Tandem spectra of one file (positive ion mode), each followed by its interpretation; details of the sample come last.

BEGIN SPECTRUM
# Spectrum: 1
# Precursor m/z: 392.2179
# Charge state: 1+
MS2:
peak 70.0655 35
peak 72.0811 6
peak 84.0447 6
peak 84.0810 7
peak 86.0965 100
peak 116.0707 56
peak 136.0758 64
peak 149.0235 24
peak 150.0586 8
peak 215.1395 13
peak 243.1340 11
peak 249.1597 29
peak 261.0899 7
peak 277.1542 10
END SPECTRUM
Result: [M+H]+ of C20H29N3O5; a weak lead is Leu-Tyr-Pro, CC(C)CC(N)C(=O)NC(Cc1ccc(O)cc1)C(=O)N1CCCC1C(=O)O or something close to it. Likely class: Carboxylic acids and derivatives. Estimated probability 0.52. RT = 140 s.
Annotated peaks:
  70.0655 C4H8N+
  72.0811 C4H10N+
  84.0447 C4H6NO+
  84.0810 C5H10N+
  86.0965 C5H12N+
  116.0707 C5H10NO2+
  136.0758 C8H10NO+
  149.0235 C8H5O3+
  215.1395 C10H19N2O3+ loss of C10H11NO2
  243.1340 C11H19N2O4+ loss of C9H11NO
  249.1597 C14H21N2O2+ loss of C6H9NO3
  277.1542 C15H21N2O3+ loss of C5H9NO2

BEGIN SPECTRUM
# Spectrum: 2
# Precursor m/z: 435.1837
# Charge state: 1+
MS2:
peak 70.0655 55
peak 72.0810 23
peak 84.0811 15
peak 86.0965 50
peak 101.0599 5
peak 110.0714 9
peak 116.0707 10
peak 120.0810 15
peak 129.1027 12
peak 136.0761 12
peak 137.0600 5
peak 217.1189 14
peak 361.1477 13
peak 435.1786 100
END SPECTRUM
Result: Formula candidates: C15H27N6O9+ (100% of fragment height). By mass alone: 136.0761 C8H10NO+, 129.1027 C6H13N2O+, 120.0810 C8H10N+, 116.0707 C5H10NO2+, 101.0599 C5H9O2+, 86.0965 C5H12N+, 84.0811 C5H10N+, 72.0810 C4H10N+, 70.0655 C4H8N+. Often a marker: 136.0761 (tyrosine immonium), 120.0810 (phenylalanine immonium), 86.0965 (leucine or isoleucine immonium); isomers are possible. RT = 141 s

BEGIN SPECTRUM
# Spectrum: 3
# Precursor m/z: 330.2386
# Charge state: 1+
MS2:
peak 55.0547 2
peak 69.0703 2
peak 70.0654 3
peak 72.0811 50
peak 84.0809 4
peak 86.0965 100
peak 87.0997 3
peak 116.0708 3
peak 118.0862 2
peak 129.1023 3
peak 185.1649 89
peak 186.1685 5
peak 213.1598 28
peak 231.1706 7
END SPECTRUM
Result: Ion C16H32N3O4+, likely [M+H]+ of C16H31N3O4; structure open. Estimated probability 1.00. RT = 142 s.
Annotated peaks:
  72.0811 C4H10N+
  86.0965 C5H12N+
  185.1649 C10H21N2O+ loss of C6H11NO3
  213.1598 C11H21N2O2+ loss of C5H11NO2
  231.1706 C11H23N2O3+ loss of C5H9NO
Candidates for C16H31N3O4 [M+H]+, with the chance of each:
  Leu-Val-Val, CC(C)CC(N)C(=O)NC(C(=O)NC(C(=O)O)C(C)C)C(C)C, p=0.11
  Ile-Val-Val, CCC(C)C(N)C(=O)NC(C(=O)NC(C(=O)O)C(C)C)C(C)C, p=0.05
  Val-Ile-Val, CCC(C)C(NC(=O)C(N)C(C)C)C(=O)NC(C(=O)O)C(C)C, p=0.05
  Val-Leu-Val, CC(C)CC(NC(=O)C(N)C(C)C)C(=O)NC(C(=O)O)C(C)C, p=0.03
  none of these, p=0.76

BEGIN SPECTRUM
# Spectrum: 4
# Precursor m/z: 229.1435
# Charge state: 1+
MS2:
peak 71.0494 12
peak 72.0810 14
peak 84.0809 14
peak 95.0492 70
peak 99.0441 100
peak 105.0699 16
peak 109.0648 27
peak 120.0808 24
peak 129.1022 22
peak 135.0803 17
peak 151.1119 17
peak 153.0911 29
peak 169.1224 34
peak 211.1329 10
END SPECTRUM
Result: Precursor loses C2H4O2 to 169.1224. By mass alone: 151.1119 C10H15O+, 120.0808 C8H10N+, 84.0809 C5H10N+, 72.0810 C4H10N+, 71.0494 C4H7O+. Often a marker: 120.0808 (phenylalanine immonium); isomers are possible. RT = 142 s

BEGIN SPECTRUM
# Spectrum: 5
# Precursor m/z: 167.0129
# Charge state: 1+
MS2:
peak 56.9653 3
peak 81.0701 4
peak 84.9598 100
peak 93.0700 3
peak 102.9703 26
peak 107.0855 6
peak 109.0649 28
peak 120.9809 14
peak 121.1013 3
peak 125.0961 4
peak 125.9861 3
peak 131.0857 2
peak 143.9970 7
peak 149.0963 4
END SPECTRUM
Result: Reads as calcium adduct ion (CaC5H7N2O2+). Estimated probability 0.54. RT = 142 s

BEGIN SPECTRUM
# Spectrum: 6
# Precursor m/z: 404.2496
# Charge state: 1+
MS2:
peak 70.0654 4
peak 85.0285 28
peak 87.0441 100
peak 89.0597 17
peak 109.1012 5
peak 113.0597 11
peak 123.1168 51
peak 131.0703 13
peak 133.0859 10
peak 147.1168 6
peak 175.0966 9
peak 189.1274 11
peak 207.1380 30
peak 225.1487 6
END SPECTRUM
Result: Best ion formula, uncertain: C16H38NO10+. This ion alone may not settle the call. Estimated probability 0.68. RT = 143 s.
Annotated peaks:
  70.0654 C4H8N+
  85.0285 C4H5O2+
  87.0441 C4H7O2+
  89.0597 C4H9O2+
  109.1012 C8H13+
  113.0597 C6H9O2+
  123.1168 C9H15+
  131.0703 C6H11O3+
  133.0859 C6H13O3+
  147.1168 C11H15+
  175.0966 C8H15O4+
  189.1274 C13H17O+
  207.1380 C13H19O2+ loss of C3H19NO8
  225.1487 C13H21O3+ loss of C3H17NO7

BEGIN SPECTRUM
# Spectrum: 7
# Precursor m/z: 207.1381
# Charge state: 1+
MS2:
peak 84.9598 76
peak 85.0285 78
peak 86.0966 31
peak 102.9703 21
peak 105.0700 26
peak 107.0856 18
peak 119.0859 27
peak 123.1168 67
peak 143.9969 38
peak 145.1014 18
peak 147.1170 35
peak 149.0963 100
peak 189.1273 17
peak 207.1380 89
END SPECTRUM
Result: Precursor loses H2O to 189.1273, C2H4O2 to 147.1170. By mass alone: 149.0963 C10H13O+, 147.1170 C11H15+, 145.1014 C11H13+, 123.1168 C9H15+, 119.0859 C9H11+, 107.0856 C8H11+, 105.0700 C8H9+, 86.0966 C5H12N+, 85.0285 C4H5O2+. Often a marker: 86.0966 (leucine or isoleucine immonium); isomers are possible. RT = 143 s

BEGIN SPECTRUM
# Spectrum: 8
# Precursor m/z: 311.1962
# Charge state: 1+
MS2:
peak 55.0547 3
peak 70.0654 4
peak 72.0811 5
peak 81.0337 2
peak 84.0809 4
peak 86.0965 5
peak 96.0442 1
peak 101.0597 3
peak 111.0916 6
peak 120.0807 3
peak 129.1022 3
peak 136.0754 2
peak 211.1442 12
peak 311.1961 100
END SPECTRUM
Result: Best ion formula, uncertain: C16H27N2O4+. This ion alone may not settle the call. Estimated probability 0.51. RT = 144 s.
Annotated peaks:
  55.0547 C4H7+
  70.0654 C4H8N+
  72.0811 C4H10N+
  81.0337 C5H5O+
  84.0809 C5H10N+
  86.0965 C5H12N+
  96.0442 C5H6NO+
  101.0597 C5H9O2+
  111.0916 C6H11N2+
  120.0807 C8H10N+ loss of C8H17NO4
  129.1022 C6H13N2O+ loss of C10H14O3
  136.0754 C8H10NO+ loss of C8H17NO3
  211.1442 C11H19N2O2+ loss of C5H8O2
  311.1961 C16H27N2O4+ precursor

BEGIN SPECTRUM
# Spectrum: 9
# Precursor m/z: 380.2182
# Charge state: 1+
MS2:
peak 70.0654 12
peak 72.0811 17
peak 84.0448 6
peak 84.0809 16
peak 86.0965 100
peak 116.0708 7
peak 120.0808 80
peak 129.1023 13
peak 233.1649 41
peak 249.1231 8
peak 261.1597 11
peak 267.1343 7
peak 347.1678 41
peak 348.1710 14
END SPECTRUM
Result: [M+H]+ of C19H29N3O5; a weak lead is Leu-Phe-Thr, CC(C)CC(N)C(=O)NC(Cc1ccccc1)C(=O)NC(C(=O)O)C(C)O or something close to it. Estimated probability 0.52. RT = 144 s.
Annotated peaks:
  70.0654 C4H8N+
  72.0811 C4H10N+
  84.0448 C4H6NO+
  84.0809 C5H10N+
  86.0965 C5H12N+
  116.0708 C5H10NO2+
  120.0808 C8H10N+
  129.1023 C6H13N2O+
  233.1649 C14H21N2O+ loss of C5H9NO4
  249.1231 C13H17N2O3+ loss of C6H13NO2
  261.1597 C15H21N2O2+ loss of C4H9NO3
  267.1343 C13H19N2O4+ loss of C6H11NO
Candidates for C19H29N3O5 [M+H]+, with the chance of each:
  Ile-Phe-Thr, CCC(C)C(N)C(=O)NC(Cc1ccccc1)C(=O)NC(C(=O)O)C(C)O, p=0.11
  Leu-Phe-Thr, CC(C)CC(N)C(=O)NC(Cc1ccccc1)C(=O)NC(C(=O)O)C(C)O, p=0.10
  none of these, p=0.79

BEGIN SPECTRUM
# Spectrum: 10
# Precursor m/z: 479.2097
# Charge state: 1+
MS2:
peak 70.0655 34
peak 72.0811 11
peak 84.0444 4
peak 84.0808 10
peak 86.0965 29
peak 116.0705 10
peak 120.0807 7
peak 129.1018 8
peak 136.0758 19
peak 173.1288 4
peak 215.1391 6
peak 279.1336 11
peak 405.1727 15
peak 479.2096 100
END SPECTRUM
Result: By mass alone: 120.0807 C8H10N+, 116.0705 C5H10NO2+, 86.0965 C5H12N+, 84.0808 C5H10N+, 84.0444 C4H6NO+, 72.0811 C4H10N+, 70.0655 C4H8N+. Often a marker: 120.0807 (phenylalanine immonium), 86.0965 (leucine or isoleucine immonium), 84.0808 (lysine or pipecolate immonium); isomers are possible. RT = 145 s

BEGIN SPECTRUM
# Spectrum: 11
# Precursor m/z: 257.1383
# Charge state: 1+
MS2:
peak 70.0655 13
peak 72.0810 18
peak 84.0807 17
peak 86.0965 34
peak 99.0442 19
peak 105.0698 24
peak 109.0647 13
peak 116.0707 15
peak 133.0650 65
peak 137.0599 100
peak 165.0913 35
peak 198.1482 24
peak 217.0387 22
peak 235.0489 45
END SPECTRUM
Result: By mass alone: 105.0698 C8H9+, 99.0442 C5H7O2+, 86.0965 C5H12N+, 84.0807 C5H10N+, 72.0810 C4H10N+, 70.0655 C4H8N+. Often a marker: 86.0965 (leucine or isoleucine immonium), 84.0807 (lysine or pipecolate immonium); isomers are possible. RT = 145 s

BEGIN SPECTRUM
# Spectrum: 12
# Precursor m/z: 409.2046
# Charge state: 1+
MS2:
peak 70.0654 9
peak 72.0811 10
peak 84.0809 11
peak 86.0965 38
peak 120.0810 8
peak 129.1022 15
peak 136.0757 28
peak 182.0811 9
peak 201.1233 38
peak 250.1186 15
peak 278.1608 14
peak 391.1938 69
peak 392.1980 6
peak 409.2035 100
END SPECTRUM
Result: Precursor loses H2O to 391.1938. By mass alone: 120.0810 C8H10N+, 86.0965 C5H12N+, 84.0809 C5H10N+, 72.0811 C4H10N+, 70.0654 C4H8N+. Often a marker: 86.0965 (leucine or isoleucine immonium), 84.0809 (lysine or pipecolate immonium); isomers are possible. RT = 145 s

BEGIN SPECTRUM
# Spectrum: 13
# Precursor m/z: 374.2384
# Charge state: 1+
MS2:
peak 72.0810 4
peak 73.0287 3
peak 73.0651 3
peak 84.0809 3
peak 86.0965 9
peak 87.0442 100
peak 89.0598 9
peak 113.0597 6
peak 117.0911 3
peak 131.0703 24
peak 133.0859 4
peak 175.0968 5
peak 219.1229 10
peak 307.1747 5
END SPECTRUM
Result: Best ion formula, uncertain: C15H36NO9+. Estimated probability 0.66. RT = 146 s.
Annotated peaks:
  87.0442 C4H7O2+
  89.0598 C4H9O2+
  113.0597 C6H9O2+
  131.0703 C6H11O3+
  175.0968 C8H15O4+ loss of C7H21NO5
  307.1747 C14H27O7+ loss of CH9NO2
Candidates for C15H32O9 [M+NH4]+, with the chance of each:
  COC(O)COCCOCCOCCOCCOCCOCCO, p=0.41
  none of these, p=0.59

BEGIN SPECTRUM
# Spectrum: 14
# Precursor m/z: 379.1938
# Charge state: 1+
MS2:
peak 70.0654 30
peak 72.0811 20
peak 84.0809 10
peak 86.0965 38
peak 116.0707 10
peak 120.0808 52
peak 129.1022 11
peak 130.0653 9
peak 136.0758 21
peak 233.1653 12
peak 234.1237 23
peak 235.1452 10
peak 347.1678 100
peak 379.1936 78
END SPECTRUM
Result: Precursor loses CH4O to 347.1678. By mass alone: 130.0653 C9H8N+, 120.0808 C8H10N+, 116.0707 C5H10NO2+, 86.0965 C5H12N+, 84.0809 C5H10N+, 72.0811 C4H10N+, 70.0654 C4H8N+. Often a marker: 120.0808 (phenylalanine immonium), 86.0965 (leucine or isoleucine immonium), 70.0654 (proline immonium); isomers are possible. RT = 146 s

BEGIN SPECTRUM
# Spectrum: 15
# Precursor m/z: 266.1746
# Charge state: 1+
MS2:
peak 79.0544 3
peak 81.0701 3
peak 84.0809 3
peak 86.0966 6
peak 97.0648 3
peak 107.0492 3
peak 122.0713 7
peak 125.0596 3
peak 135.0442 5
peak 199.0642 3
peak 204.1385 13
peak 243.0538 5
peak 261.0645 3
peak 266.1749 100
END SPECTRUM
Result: Ion C15H24NO3+, likely [M+H]+ of C15H23NO3; structure open. Estimated probability 0.86. RT = 147 s.
Annotated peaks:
  79.0544 C6H7+ loss of C9H17NO3
  81.0701 C6H9+ loss of C9H15NO3
  84.0809 C5H10N+ loss of C10H14O3
  86.0966 C5H12N+ loss of C10H12O3
  97.0648 C6H9O+ loss of C9H15NO2
  107.0492 C7H7O+ loss of C8H17NO2
  125.0596 C7H9O2+ loss of C8H15NO
  135.0442 C8H7O2+ loss of C7H17NO
  204.1385 C13H18NO+ loss of C2H6O2
  266.1749 C15H24NO3+ precursor

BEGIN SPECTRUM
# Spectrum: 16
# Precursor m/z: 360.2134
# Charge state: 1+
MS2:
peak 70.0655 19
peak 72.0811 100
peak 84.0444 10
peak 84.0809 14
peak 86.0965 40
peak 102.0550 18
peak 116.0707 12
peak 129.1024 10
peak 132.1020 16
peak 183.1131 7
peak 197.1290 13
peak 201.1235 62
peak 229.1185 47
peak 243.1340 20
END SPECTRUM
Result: Formula candidates: C16H30N3O6+ (94% of fragment height). By mass alone: 129.1024 C6H13N2O+, 116.0707 C5H10NO2+, 102.0550 C4H8NO2+, 86.0965 C5H12N+, 84.0809 C5H10N+, 84.0444 C4H6NO+, 72.0811 C4H10N+, 70.0655 C4H8N+. Often a marker: 86.0965 (leucine or isoleucine immonium), 70.0655 (proline immonium); isomers are possible. RT = 149 s

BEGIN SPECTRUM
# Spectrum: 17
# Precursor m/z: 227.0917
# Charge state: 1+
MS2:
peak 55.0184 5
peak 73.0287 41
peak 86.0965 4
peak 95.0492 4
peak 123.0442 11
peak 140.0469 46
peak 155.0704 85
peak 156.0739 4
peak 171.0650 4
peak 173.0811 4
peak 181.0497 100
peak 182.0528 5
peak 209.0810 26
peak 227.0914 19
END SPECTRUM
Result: [M+H]+ of C11H14O5, probably COc1cc(C(=O)CCO)cc(OC)c1O. Estimated probability 0.73. RT = 150 s.
Annotated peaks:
  55.0184 C3H3O+ loss of C8H12O4
  73.0287 C3H5O2+ loss of C8H10O3
  123.0442 C7H7O2+ loss of C4H8O3
  140.0469 C7H8O3+•
  155.0704 C8H11O3+ loss of C3H4O2
  181.0497 C9H9O4+ loss of C2H6O
  209.0810 C11H13O4+ loss of H2O
  227.0914 C11H15O5+ precursor
Candidates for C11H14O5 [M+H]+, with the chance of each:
  COc1cc(C(=O)CCO)cc(OC)c1O, p=0.73
  none of these, p=0.27

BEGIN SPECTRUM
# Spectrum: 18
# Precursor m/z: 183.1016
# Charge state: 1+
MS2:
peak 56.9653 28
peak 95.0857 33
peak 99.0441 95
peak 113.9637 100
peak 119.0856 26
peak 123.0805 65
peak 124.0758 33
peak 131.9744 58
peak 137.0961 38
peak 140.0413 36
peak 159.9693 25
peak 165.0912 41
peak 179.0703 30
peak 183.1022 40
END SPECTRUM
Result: Ion C10H15O3+, likely [M+H]+ of C10H14O3; structure open. RT = 150 s

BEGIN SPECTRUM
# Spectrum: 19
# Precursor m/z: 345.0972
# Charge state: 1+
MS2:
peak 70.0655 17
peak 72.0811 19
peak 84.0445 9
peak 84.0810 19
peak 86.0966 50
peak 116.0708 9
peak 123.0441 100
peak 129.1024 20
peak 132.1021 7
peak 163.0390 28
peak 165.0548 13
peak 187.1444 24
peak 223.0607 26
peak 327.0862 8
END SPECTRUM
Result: By mass alone: 132.1021 C6H14NO2+, 129.1024 C6H13N2O+, 116.0708 C5H10NO2+, 86.0966 C5H12N+, 84.0810 C5H10N+, 84.0445 C4H6NO+, 72.0811 C4H10N+, 70.0655 C4H8N+. Often a marker: 86.0966 (leucine or isoleucine immonium), 84.0810 (lysine or pipecolate immonium), 70.0655 (proline immonium); isomers are possible. RT = 151 s

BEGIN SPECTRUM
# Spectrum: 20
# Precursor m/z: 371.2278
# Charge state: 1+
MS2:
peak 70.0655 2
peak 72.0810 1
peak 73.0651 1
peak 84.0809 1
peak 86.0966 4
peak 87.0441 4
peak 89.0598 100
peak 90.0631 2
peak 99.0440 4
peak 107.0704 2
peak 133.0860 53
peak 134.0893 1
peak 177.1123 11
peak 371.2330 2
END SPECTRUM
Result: Tentatively Octaethylene glycol, OCCOCCOCCOCCOCCOCCOCCOCCO (C16H34O9, [M+H]+). Estimated probability 0.64. RT = 152 s.
Annotated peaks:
  87.0441 C4H7O2+
  89.0598 C4H9O2+
  133.0860 C6H13O3+
  177.1123 C8H17O4+ loss of C8H18O5
Candidates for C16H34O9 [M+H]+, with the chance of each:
  Octaethylene glycol, OCCOCCOCCOCCOCCOCCOCCOCCO, p=0.64
  none of these, p=0.36

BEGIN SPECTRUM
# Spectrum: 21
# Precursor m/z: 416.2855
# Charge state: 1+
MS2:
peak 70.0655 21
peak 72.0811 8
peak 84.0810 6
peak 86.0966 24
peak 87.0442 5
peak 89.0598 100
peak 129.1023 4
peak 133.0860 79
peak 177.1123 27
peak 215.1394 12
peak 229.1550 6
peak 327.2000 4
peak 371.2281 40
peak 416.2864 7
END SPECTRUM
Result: Best ion formula, uncertain: C18H42NO9+. Likely class: Organooxygen compounds. Estimated probability 0.84. RT = 152 s.
Annotated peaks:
  87.0442 C4H7O2+
  89.0598 C4H9O2+
  133.0860 C6H13O3+
  177.1123 C8H17O4+
  327.2000 C14H31O8+ loss of C4H11NO
  371.2281 C16H35O9+ loss of C2H7N
  416.2864 C18H42NO9+ precursor

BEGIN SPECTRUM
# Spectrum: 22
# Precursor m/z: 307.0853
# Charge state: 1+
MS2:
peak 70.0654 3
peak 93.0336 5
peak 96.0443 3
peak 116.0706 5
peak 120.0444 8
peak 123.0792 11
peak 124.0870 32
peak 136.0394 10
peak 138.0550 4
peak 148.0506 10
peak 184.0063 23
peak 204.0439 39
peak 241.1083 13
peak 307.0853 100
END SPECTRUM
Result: [M+H]+ of C13H14N4O3S, probably Cc1cc(C)nc(NS(=O)(=O)c2ccc(NC=O)cc2)n1. Estimated probability 0.72. RT = 152 s.
Annotated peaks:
  70.0654 C4H8N+
  93.0336 C6H5O+
  96.0443 C5H6NO+
  116.0706 C5H10NO2+ loss of C8H5N3OS
  120.0444 C7H6NO+ loss of C6H9N3O2S
  123.0792 C6H9N3+•
  124.0870 C6H10N3+ loss of C7H5NO3S
  136.0394 C7H6NO2+ loss of C6H9N3OS
  138.0550 C7H8NO2+ loss of C6H7N3OS
  148.0506 C7H6N3O+ loss of C6H9NO2S
  184.0063 C7H6NO3S+ loss of C6H9N3
  204.0439 C6H10N3O3S+ loss of C7H5N
  241.1083 C13H13N4O+ loss of H2O2S
  307.0853 C13H15N4O3S+ precursor
Candidates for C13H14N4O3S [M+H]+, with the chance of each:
  Cc1cc(C)nc(NS(=O)(=O)c2ccc(NC=O)cc2)n1, p=0.72
  none of these, p=0.28

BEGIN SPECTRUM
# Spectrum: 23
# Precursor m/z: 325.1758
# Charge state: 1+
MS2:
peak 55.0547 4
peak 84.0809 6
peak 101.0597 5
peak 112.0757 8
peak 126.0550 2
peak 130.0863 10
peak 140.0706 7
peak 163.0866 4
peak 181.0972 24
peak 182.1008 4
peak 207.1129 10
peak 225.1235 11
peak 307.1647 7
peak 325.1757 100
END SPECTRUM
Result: Best ion formula, uncertain: C16H25N2O5+. Estimated probability 0.56. RT = 152 s.
Annotated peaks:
  55.0547 C4H7+
  84.0809 C5H10N+
  101.0597 C5H9O2+
  112.0757 C6H10NO+
  126.0550 C6H8NO2+ loss of C10H17NO3
  130.0863 C6H12NO2+ loss of C10H13NO3
  140.0706 C7H10NO2+ loss of C9H15NO3
  163.0866 C9H11N2O+ loss of C7H14O4
  181.0972 C9H13N2O2+ loss of C7H12O3
  207.1129 C11H15N2O2+ loss of C5H10O3
  225.1235 C11H17N2O3+ loss of C5H8O2
  307.1647 C16H23N2O4+ loss of H2O
  325.1757 C16H25N2O5+ precursor

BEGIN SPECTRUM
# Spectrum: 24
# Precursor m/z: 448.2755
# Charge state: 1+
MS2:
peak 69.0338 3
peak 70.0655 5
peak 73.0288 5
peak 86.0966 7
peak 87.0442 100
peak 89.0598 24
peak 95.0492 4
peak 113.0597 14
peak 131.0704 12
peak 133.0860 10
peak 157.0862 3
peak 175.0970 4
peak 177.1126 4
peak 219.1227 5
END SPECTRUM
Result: Best ion formula, uncertain: C18H42NO11+. Estimated probability 0.66. RT = 153 s.
Annotated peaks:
  73.0288 C3H5O2+
  87.0442 C4H7O2+
  89.0598 C4H9O2+
  95.0492 C6H7O+
  113.0597 C6H9O2+
  131.0704 C6H11O3+
  133.0860 C6H13O3+
  175.0970 C8H15O4+
  219.1227 C10H19O5+

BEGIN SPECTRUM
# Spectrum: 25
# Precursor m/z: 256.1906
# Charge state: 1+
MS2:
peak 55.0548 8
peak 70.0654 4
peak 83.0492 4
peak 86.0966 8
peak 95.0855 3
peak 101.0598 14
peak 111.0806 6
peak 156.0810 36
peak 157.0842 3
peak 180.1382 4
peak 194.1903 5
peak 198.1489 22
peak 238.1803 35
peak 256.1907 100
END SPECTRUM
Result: Best ion formula, uncertain: C14H26NO3+. Estimated probability 0.87. RT = 154 s.
Annotated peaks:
  55.0548 C4H7+
  70.0654 C4H8N+ loss of C10H18O3
  83.0492 C5H7O+ loss of C9H19NO2
  86.0966 C5H12N+ loss of C9H14O3
  95.0855 C7H11+ loss of C7H15NO3
  101.0598 C5H9O2+ loss of C9H17NO
  111.0806 C7H11O+ loss of C7H15NO2
  180.1382 C11H18NO+ loss of C3H8O2
  194.1903 C13H24N+ loss of CH2O3
  198.1489 C11H20NO2+ loss of C3H6O
  238.1803 C14H24NO2+ loss of H2O
  256.1907 C14H26NO3+ precursor

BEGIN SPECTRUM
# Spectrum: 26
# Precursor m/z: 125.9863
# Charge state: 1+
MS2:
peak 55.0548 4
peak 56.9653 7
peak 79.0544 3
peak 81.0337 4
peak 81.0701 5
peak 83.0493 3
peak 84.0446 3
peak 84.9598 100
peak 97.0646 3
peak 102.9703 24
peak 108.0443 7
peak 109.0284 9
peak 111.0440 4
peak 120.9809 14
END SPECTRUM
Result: Reads as calcium adduct ion (CaC3H4NO2+). Estimated probability 0.65. RT = 155 s

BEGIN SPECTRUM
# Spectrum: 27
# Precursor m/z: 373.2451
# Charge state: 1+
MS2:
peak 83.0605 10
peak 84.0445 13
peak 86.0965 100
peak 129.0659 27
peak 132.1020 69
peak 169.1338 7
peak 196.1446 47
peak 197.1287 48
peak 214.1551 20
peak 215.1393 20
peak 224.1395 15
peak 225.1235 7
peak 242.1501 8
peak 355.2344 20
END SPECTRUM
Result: [M+H]+ of C17H32N4O5; a weak lead is Gln-Leu-Ile, CCC(C)C(NC(=O)C(CC(C)C)NC(=O)C(N)CCC(N)=O)C(=O)O or something close to it. Estimated probability 0.52. RT = 155 s.
Annotated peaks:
  83.0605 C4H7N2+
  84.0445 C4H6NO+
  86.0965 C5H12N+
  129.0659 C5H9N2O2+
  132.1020 C6H14NO2+
  169.1338 C9H17N2O+
  196.1446 C10H18N3O+ loss of C7H15NO4
  197.1287 C10H17N2O2+ loss of C7H16N2O3
  214.1551 C10H20N3O2+ loss of C7H13NO3
  215.1393 C10H19N2O3+ loss of C7H14N2O2
  224.1395 C11H18N3O2+ loss of C6H15NO3
  225.1235 C11H17N2O3+ loss of C6H16N2O2
  242.1501 C11H20N3O3+ loss of C6H13NO2
  355.2344 C17H31N4O4+ loss of H2O
Candidates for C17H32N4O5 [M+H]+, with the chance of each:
  Gln-Ile-Leu, CCC(C)C(NC(=O)C(N)CCC(N)=O)C(=O)NC(CC(C)C)C(=O)O, p=0.08
  Gln-Leu-Ile, CCC(C)C(NC(=O)C(CC(C)C)NC(=O)C(N)CCC(N)=O)C(=O)O, p=0.05
  Gln-Leu-Leu, CC(C)CC(NC(=O)C(CC(C)C)NC(=O)C(N)CCC(N)=O)C(=O)O, p=0.05
  none of these, p=0.82

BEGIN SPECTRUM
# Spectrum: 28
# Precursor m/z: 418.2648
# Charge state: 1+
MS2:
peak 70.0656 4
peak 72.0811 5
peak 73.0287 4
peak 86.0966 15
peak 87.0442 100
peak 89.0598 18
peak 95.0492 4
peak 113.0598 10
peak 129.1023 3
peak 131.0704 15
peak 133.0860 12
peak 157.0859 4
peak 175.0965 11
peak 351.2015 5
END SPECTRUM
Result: Best ion formula, uncertain: C17H40NO10+. Estimated probability 0.59. RT = 157 s.
Annotated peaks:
  73.0287 C3H5O2+
  87.0442 C4H7O2+
  89.0598 C4H9O2+
  95.0492 C6H7O+
  113.0598 C6H9O2+
  131.0704 C6H11O3+
  133.0860 C6H13O3+
  175.0965 C8H15O4+
  351.2015 C16H31O8+ loss of CH9NO2
Candidates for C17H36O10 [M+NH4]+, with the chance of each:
  COC(O)COCCOCCOCCOCCOCCOCCOCCO, p=0.11
  none of these, p=0.89

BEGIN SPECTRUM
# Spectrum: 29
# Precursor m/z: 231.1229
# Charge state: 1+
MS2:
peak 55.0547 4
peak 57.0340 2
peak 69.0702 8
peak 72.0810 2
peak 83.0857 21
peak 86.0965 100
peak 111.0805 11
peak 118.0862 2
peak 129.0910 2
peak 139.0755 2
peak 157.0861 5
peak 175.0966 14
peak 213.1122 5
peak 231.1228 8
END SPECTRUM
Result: Formula candidates: C12H15N4O+ (66% of fragment height). By mass alone: 86.0965 C5H12N+, 83.0857 C6H11+, 69.0702 C5H9+. Often a marker: 86.0965 (leucine or isoleucine immonium); isomers are possible. RT = 157 s

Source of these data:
Sample origin: Homo sapiens
MS platform: Q Exactive
Method: C18 RP-UHPLC Q Exactive positive
Dose: 20 mg feces
Material: feces
Dataset: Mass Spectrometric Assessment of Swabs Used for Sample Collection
